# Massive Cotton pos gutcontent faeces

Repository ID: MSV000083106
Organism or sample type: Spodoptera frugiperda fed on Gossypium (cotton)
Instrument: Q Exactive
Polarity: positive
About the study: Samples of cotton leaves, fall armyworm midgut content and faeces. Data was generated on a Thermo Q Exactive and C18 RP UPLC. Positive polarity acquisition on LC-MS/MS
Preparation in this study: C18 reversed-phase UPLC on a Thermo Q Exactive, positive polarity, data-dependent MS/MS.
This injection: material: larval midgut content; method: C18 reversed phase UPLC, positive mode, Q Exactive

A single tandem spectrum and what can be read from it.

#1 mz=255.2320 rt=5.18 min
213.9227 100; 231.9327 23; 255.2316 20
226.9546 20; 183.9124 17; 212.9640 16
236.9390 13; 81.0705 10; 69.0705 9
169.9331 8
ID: Best ion formula, uncertain: C16H31O2+. This spectrum alone may not be enough to confirm it. Some main peaks are unassigned, so the spectrum may be mixed.
